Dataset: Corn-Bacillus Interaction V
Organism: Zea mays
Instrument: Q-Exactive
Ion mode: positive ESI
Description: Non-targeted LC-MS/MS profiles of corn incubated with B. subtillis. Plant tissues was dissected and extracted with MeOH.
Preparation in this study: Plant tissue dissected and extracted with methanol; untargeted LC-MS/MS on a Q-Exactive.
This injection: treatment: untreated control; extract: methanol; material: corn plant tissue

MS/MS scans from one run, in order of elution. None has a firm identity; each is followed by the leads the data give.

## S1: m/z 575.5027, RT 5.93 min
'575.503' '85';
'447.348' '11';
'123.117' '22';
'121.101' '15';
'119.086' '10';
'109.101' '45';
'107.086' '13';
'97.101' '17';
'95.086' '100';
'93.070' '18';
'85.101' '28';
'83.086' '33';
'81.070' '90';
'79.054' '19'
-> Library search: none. Candidate ion formulas, none certain: C37H67O4+, score 0.76. Assuming C37H67O4+: fragment formulas: 447.348 C28H47O4+, 123.117 C9H15+, 121.101 C9H13+, 119.086 C9H11+, 109.101 C8H13+, 107.086 C8H11+, 97.101 C7H13+, 95.086 C7H11+, 93.070 C7H9+, 85.101 C6H13+, 83.086 C6H11+, 81.070 C6H9+, 79.054 C6H7+.

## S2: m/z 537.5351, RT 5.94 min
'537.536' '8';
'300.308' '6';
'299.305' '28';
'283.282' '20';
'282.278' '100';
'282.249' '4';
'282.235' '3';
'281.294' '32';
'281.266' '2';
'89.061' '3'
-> Tentatively N-[2-(hexadecanoylamino)ethyl]hexadecanamide, CCCCCCCCCCCCCCCC(=O)NCCNC(=O)CCCCCCCCCCCCCCC or a related isomer (C34H68N2O2, [M+H]+). Confidence 0.68.
Candidates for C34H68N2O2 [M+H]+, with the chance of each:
- N-[2-(hexadecanoylamino)ethyl]hexadecanamide, CCCCCCCCCCCCCCCC(=O)NCCNC(=O)CCCCCCCCCCCCCCC 0.68
- something else 0.32
Peaks:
- 537.536: precursor
- 299.305: C18H39N2O+
- 282.278: C18H36NO+
- 281.294: C18H37N2+

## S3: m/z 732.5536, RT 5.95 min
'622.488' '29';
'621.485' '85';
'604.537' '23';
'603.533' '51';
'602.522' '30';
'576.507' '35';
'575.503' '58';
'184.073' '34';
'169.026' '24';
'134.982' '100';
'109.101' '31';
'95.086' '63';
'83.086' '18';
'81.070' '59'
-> Best ion formula, uncertain: C40H79NO8P+. Confidence 0.76.
Peaks:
- 621.485: C34H70O7P+
- 603.533: C39H71O4+
- 575.503: C37H67O4+
- 184.073: C5H15NO4P+
- 169.026: C4H10O5P+
- 109.101: C8H13+
- 95.086: C7H11+
- 83.086: C6H11+
- 81.070: C6H9+

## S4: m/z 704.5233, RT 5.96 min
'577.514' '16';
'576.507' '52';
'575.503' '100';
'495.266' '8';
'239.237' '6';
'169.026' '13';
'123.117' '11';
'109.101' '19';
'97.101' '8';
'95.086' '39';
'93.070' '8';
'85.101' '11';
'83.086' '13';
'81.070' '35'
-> Ion C38H75NO8P+, likely [M+NH4]+ of C38H71O8P; structure open. Confidence 0.96.
Candidates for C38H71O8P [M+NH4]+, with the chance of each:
- CCCCCC=CCC=CCCCCCCCC(=O)OC(COC(=O)CCCCCCCCCCCCCCC)COP(=O)(O)OC 0.30
- CCCCCC=CCC=CCCCCCCCC(=O)OCC(COP(=O)(O)OC)OC(=O)CCCCCCCCCCCCCCC (in silico) 0.04
- something else 0.66
Peaks:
- 575.503: C37H67O4+
- 239.237: C16H31O+
- 169.026: C4H10O5P+
- 123.117: C9H15+
- 109.101: C8H13+
- 97.101: C7H13+
- 95.086: C7H11+
- 93.070: C7H9+
- 85.101: C6H13+
- 83.086: C6H11+
- 81.070: C6H9+

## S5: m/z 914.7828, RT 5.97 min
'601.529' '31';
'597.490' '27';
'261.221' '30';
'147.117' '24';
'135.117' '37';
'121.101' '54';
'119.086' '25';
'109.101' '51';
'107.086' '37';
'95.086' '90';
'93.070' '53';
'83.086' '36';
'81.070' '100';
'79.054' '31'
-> Best ion formula, uncertain: C57H104NO7+. Another ion of the same compound would help confirm this. Confidence 0.86.
Peaks:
- 597.490: C39H65O4+
- 261.221: C18H29O+
- 147.117: C11H15+
- 135.117: C10H15+
- 121.101: C9H13+
- 119.086: C9H11+
- 109.101: C8H13+
- 107.086: C8H11+
- 95.086: C7H11+
- 93.070: C7H9+
- 83.086: C6H11+
- 81.070: C6H9+
- 79.054: C6H7+

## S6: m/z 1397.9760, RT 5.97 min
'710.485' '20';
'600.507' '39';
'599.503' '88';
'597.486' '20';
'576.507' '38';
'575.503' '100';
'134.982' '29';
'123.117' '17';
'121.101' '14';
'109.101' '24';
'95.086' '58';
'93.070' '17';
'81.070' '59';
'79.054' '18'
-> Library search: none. No confident formula. Small ions: 123.117 C9H15+, 121.101 C9H13+, 109.101 C8H13+, 95.086 C7H11+, 93.070 C7H9+, 81.070 C6H9+, 79.054 C6H7+.

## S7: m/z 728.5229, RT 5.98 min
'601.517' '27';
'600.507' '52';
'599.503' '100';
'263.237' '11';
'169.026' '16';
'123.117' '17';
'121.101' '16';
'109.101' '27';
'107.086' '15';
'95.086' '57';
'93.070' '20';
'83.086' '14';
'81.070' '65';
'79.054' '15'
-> Best ion formula, uncertain: C40H75NO8P+. Confidence 0.79.
Peaks:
- 601.517: C39H69O4+
- 599.503: C39H67O4+
- 263.237: C18H31O+
- 169.026: C4H10O5P+
- 123.117: C9H15+
- 121.101: C9H13+
- 109.101: C8H13+
- 107.086: C8H11+
- 95.086: C7H11+
- 93.070: C7H9+
- 83.086: C6H11+
- 81.070: C6H9+
- 79.054: C6H7+

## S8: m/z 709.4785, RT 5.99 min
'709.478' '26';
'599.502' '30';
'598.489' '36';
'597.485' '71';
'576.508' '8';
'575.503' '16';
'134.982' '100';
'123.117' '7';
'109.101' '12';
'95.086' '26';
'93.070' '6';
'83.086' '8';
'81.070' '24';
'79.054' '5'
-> Tentatively CCCCCC=CCC=CCCCCCCCCCC(=O)OC(COC(=O)CCCCCCCCCCCCC)COP(=O)(O)OC or a related isomer (C38H71O8P, [M+Na]+). Confidence 0.52.
Candidates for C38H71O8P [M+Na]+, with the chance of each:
- CCCCCC=CCC=CCCCCCCCC(=O)OC(COC(=O)CCCCCCCCCCCCCCC)COP(=O)(O)OC 0.21
- CCCC=CCC=CCCCCCCCC(=O)OC(COC(=O)CCCCCCCCCCCCCCCCC)COP(=O)(O)OC 0.04
- CCCCCC=CCC=CCCCCCCCCCC(=O)OC(COC(=O)CCCCCCCCCCCCC)COP(=O)(O)OC 0.03
- CCCCCCC=CCC=CCCCCCCCC(=O)OC(COC(=O)CCCCCCCCCCCCCC)COP(=O)(O)OC 0.03
- something else 0.69
Peaks:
- 709.478: precursor
- 599.502: C37H68NaO4+
- 134.982: CH5NaO4P+
- 123.117: C9H15+
- 109.101: C8H13+
- 95.086: C7H11+
- 93.070: C7H9+
- 83.086: C6H11+
- 81.070: C6H9+
- 79.054: C6H7+

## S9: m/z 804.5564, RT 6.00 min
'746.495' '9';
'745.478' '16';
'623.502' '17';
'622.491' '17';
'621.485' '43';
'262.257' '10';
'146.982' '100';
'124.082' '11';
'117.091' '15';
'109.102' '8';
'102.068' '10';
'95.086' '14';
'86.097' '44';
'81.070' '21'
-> Best ion formula, uncertain: C44H80NNaO8P+. A better scan would help confirm this. Confidence 0.65.
Peaks:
- 745.478: C41H71NaO8P+
- 146.982: C2H5NaO4P+
- 117.091: C6H13O2+
- 95.086: C7H11+
- 86.097: C5H12N+
- 81.070: C6H9+

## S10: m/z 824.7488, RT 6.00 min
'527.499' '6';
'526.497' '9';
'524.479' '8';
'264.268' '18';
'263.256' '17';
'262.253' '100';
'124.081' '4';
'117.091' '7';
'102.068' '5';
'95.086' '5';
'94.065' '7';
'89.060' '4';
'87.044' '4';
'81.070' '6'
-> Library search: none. No confident formula. Small ions: 94.065 C6H8N+, 81.070 C6H9+.

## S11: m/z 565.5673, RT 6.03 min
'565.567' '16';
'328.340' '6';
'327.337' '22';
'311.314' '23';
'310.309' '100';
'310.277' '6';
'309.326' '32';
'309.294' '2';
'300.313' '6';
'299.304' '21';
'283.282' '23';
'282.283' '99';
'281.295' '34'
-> Likely N-[2-(hexadecanoylamino)ethyl]octadecanamide, CCCCCCCCCCCCCCCCCC(=O)NCCNC(=O)CCCCCCCCCCCCCCC or a close isomer (C36H72N2O2, [M+H]+). Likely class: Fatty Acyls. Confidence 0.73.
Candidates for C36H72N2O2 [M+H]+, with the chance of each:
- N-[2-(hexadecanoylamino)ethyl]octadecanamide, CCCCCCCCCCCCCCCCCC(=O)NCCNC(=O)CCCCCCCCCCCCCCC 0.73
- something else 0.27
Peaks:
- 565.567: precursor
- 327.337: C20H43N2O+
- 310.309: C20H40NO+
- 309.326: C20H41N2+
- 299.304: C18H39N2O+
- 281.295: C18H37N2+

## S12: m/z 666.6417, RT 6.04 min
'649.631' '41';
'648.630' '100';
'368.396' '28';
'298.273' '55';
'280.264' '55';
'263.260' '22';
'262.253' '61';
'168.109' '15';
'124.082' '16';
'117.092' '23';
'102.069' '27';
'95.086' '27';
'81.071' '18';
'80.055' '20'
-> Ion C42H84NO4+, likely [M+H]+ of C42H83NO4; structure open. Confidence 0.98.
Peaks:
- 648.630: C42H82NO3+
- 298.273: C18H36NO2+
- 280.264: C18H34NO+
- 262.253: C18H32N+
- 95.086: C7H11+
- 81.071: C6H9+

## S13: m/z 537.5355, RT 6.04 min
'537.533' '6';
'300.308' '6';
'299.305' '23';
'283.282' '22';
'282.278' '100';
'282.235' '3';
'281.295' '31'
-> Tentatively N-[2-(hexadecanoylamino)ethyl]hexadecanamide, CCCCCCCCCCCCCCCC(=O)NCCNC(=O)CCCCCCCCCCCCCCC or a related isomer (C34H68N2O2, [M+H]+). Likely class: Fatty Acyls. Confidence 0.68.
Candidates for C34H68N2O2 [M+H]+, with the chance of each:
- N-[2-(hexadecanoylamino)ethyl]hexadecanamide, CCCCCCCCCCCCCCCC(=O)NCCNC(=O)CCCCCCCCCCCCCCC 0.68
- something else 0.32
Peaks:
- 537.533: precursor
- 299.305: C18H39N2O+
- 282.278: C18H36NO+
- 281.295: C18H37N2+

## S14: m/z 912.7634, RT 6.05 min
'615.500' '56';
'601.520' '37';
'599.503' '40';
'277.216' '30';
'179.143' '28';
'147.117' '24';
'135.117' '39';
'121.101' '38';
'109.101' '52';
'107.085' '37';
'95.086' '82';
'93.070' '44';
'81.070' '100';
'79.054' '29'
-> Best ion formula, uncertain: C57H102NO7+.
Peaks:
- 615.500: C39H67O5+
- 601.520: C39H69O4+
- 599.503: C39H67O4+
- 277.216: C18H29O2+
- 179.143: C12H19O+
- 147.117: C11H15+
- 135.117: C10H15+
- 121.101: C9H13+
- 109.101: C8H13+
- 107.085: C8H11+
- 95.086: C7H11+
- 93.070: C7H9+
- 81.070: C6H9+
- 79.054: C6H7+

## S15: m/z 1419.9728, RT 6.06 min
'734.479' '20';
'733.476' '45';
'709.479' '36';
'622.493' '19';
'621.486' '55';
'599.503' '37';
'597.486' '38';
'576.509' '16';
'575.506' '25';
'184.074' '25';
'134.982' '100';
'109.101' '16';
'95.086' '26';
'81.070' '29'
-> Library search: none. No confident formula. Small ions: 109.101 C8H13+, 95.086 C7H11+, 81.070 C6H9+.

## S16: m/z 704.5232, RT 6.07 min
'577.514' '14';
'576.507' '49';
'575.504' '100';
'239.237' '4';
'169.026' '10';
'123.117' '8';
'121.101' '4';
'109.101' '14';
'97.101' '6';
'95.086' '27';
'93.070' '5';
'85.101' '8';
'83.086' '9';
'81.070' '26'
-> Ion C38H75NO8P+, likely [M+NH4]+ of C38H71O8P; structure open. Confidence 0.97.
Candidates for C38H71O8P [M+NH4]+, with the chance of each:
- CCCCCC=CCC=CCCCCCCCC(=O)OC(COC(=O)CCCCCCCCCCCCCCC)COP(=O)(O)OC 0.30
- CCCCCC=CCC=CCCCCCCCC(=O)OCC(COP(=O)(O)OC)OC(=O)CCCCCCCCCCCCCCC (in silico) 0.04
- something else 0.66
Peaks:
- 575.504: C37H67O4+
- 239.237: C16H31O+
- 169.026: C4H10O5P+
- 123.117: C9H15+
- 109.101: C8H13+
- 97.101: C7H13+
- 95.086: C7H11+
- 93.070: C7H9+
- 85.101: C6H13+
- 83.086: C6H11+
- 81.070: C6H9+

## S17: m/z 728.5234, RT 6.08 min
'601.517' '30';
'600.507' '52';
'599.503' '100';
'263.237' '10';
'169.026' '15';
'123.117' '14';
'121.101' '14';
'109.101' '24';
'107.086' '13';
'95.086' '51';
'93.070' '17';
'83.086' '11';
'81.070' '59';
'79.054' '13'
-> Best ion formula, uncertain: C40H75NO8P+. Confidence 0.79.
Peaks:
- 601.517: C39H69O4+
- 599.503: C39H67O4+
- 263.237: C18H31O+
- 169.026: C4H10O5P+
- 123.117: C9H15+
- 121.101: C9H13+
- 109.101: C8H13+
- 107.086: C8H11+
- 95.086: C7H11+
- 93.070: C7H9+
- 83.086: C6H11+
- 81.070: C6H9+
- 79.054: C6H7+

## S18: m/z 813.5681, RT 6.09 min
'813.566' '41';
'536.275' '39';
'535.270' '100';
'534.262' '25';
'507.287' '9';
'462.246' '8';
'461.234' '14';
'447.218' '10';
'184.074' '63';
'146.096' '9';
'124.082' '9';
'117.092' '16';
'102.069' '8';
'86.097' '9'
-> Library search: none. No confident formula. Small ions: 146.096 C10H12N+, 86.097 C5H12N+.

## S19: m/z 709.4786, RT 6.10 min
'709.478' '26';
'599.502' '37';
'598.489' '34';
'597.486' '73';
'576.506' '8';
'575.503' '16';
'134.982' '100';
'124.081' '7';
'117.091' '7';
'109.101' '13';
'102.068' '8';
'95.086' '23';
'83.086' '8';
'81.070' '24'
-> Tentatively CCCCCC=CCC=CCCCCCCCCCC(=O)OC(COC(=O)CCCCCCCCCCCCC)COP(=O)(O)OC or a related isomer (C38H71O8P, [M+Na]+). Likely class: Glycerophospholipids. Confidence 0.52.
Candidates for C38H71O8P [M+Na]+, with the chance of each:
- CCCCCC=CCC=CCCCCCCCC(=O)OC(COC(=O)CCCCCCCCCCCCCCC)COP(=O)(O)OC 0.21
- CCCC=CCC=CCCCCCCCC(=O)OC(COC(=O)CCCCCCCCCCCCCCCCC)COP(=O)(O)OC 0.04
- CCCCCC=CCC=CCCCCCCCCCC(=O)OC(COC(=O)CCCCCCCCCCCCC)COP(=O)(O)OC 0.03
- CCCCCCC=CCC=CCCCCCCCC(=O)OC(COC(=O)CCCCCCCCCCCCCC)COP(=O)(O)OC 0.03
- something else 0.69
Peaks:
- 709.478: precursor
- 599.502: C37H68NaO4+
- 134.982: CH5NaO4P+
- 117.091: C6H13O2+
- 109.101: C8H13+
- 95.086: C7H11+
- 83.086: C6H11+
- 81.070: C6H9+

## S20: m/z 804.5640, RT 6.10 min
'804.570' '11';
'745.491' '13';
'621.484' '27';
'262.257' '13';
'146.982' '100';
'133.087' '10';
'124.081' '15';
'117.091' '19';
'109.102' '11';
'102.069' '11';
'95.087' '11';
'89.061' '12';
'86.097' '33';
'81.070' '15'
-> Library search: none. No confident formula. Precursor loses C3H9N to 745.491. Small ions: 109.102 C8H13+, 89.061 C4H9O2+, 86.097 C5H12N+, 81.070 C6H9+.

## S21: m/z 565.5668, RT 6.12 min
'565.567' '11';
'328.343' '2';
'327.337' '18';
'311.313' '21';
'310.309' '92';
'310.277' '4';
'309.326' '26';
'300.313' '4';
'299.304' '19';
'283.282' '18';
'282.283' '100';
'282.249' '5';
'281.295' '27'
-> Ion formula C36H73N2O2+; adduct and structure open. Likely class: Fatty Acyls. A better scan would help confirm this. Confidence 0.98.
Peaks:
- 565.567: precursor
- 327.337: C20H43N2O+
- 310.309: C20H40NO+
- 309.326: C20H41N2+
- 299.304: C18H39N2O+
- 281.295: C18H37N2+

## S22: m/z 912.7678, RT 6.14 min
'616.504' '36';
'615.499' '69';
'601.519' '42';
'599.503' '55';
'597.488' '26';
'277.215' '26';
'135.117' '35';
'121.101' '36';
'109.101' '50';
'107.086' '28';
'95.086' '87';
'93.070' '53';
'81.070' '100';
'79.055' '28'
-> Best ion formula, uncertain: C57H102NO7+.
Peaks:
- 616.504: C39H68O5+•
- 615.499: C39H67O5+
- 601.519: C39H69O4+
- 599.503: C39H67O4+
- 597.488: C39H65O4+
- 277.215: C18H29O2+
- 135.117: C10H15+
- 121.101: C9H13+
- 109.101: C8H13+
- 107.086: C8H11+
- 95.086: C7H11+
- 93.070: C7H9+
- 81.070: C6H9+
- 79.055: C6H7+

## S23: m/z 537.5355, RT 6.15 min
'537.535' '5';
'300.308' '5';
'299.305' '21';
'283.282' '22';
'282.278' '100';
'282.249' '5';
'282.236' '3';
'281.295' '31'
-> Tentatively N-[2-(hexadecanoylamino)ethyl]hexadecanamide, CCCCCCCCCCCCCCCC(=O)NCCNC(=O)CCCCCCCCCCCCCCC or a related isomer (C34H68N2O2, [M+H]+). Confidence 0.68.
Candidates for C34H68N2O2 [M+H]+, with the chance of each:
- N-[2-(hexadecanoylamino)ethyl]hexadecanamide, CCCCCCCCCCCCCCCC(=O)NCCNC(=O)CCCCCCCCCCCCCCC 0.68
- something else 0.32
Peaks:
- 537.535: precursor
- 299.305: C18H39N2O+
- 282.278: C18H36NO+
- 281.295: C18H37N2+

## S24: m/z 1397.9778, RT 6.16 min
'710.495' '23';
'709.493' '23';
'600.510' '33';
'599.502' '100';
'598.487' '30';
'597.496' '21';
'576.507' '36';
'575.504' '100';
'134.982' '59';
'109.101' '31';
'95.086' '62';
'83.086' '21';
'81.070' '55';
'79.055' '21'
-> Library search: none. No confident formula. Small ions: 109.101 C8H13+, 95.086 C7H11+, 83.086 C6H11+, 81.070 C6H9+, 79.055 C6H7+.

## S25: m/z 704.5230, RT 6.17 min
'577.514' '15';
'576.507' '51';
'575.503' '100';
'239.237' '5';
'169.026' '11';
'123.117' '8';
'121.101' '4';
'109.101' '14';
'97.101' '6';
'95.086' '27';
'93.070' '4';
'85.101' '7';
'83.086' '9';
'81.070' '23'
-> Ion C38H75NO8P+, likely [M+NH4]+ of C38H71O8P; structure open. Confidence 0.97.
Candidates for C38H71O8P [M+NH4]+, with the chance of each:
- CCCCCC=CCC=CCCCCCCCC(=O)OC(COC(=O)CCCCCCCCCCCCCCC)COP(=O)(O)OC 0.30
- CCCCCC=CCC=CCCCCCCCC(=O)OCC(COP(=O)(O)OC)OC(=O)CCCCCCCCCCCCCCC (in silico) 0.04
- something else 0.66
Peaks:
- 575.503: C37H67O4+
- 239.237: C16H31O+
- 169.026: C4H10O5P+
- 123.117: C9H15+
- 109.101: C8H13+
- 97.101: C7H13+
- 95.086: C7H11+
- 93.070: C7H9+
- 85.101: C6H13+
- 83.086: C6H11+
- 81.070: C6H9+

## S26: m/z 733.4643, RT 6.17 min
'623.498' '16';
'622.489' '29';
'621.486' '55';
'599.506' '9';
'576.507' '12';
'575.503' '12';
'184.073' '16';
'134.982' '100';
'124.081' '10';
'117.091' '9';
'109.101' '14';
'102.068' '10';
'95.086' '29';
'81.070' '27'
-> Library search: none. No confident formula. Small ions: 109.101 C8H13+, 95.086 C7H11+, 81.070 C6H9+.

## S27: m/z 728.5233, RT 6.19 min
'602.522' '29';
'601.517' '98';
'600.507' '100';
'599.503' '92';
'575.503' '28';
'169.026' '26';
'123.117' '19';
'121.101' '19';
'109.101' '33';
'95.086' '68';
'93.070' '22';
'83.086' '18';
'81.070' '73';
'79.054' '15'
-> Best ion formula, uncertain: C40H75NO8P+. Confidence 0.79.
Peaks:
- 601.517: C39H69O4+
- 599.503: C39H67O4+
- 575.503: C37H67O4+
- 169.026: C4H10O5P+
- 123.117: C9H15+
- 121.101: C9H13+
- 109.101: C8H13+
- 95.086: C7H11+
- 93.070: C7H9+
- 83.086: C6H11+
- 81.070: C6H9+
- 79.054: C6H7+

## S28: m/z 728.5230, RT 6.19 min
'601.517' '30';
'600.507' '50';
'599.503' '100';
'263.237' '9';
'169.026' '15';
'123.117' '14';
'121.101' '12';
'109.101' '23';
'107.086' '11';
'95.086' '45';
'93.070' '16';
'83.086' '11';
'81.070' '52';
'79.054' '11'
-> Likely CCCCCC=CCC=CCCCCCCCC(=O)OCC(COP(=O)(O)OC)OC(=O)CCCCCCCC=CCC=CCCCCC or a close isomer (C40H71O8P, [M+NH4]+). Confidence 0.72.
Candidates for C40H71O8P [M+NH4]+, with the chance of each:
- CCCCCC=CCC=CCCCCCCCC(=O)OCC(COP(=O)(O)OC)OC(=O)CCCCCCCC=CCC=CCCCCC 0.72
- CCC=CCC=CCC=CCCCCCCCCCC(=O)OC(COC(=O)CCCCCCCC=CCCCCCC)COP(=O)(O)OC 0.03
- something else 0.25
Peaks:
- 601.517: C39H69O4+
- 599.503: C39H67O4+
- 263.237: C18H31O+
- 169.026: C4H10O5P+
- 123.117: C9H15+
- 121.101: C9H13+
- 109.101: C8H13+
- 107.086: C8H11+
- 95.086: C7H11+
- 93.070: C7H9+
- 83.086: C6H11+
- 81.070: C6H9+
- 79.054: C6H7+

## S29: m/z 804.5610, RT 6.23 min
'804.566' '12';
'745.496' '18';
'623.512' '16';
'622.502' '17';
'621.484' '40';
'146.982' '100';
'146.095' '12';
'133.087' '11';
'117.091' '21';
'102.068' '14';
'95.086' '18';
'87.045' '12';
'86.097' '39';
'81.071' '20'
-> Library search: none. No confident formula. Small ions: 133.087 C6H13O3+, 95.086 C7H11+, 87.045 C4H7O2+, 86.097 C5H12N+, 81.071 C6H9+. Possible markers: 86.097 (leucine or isoleucine immonium).
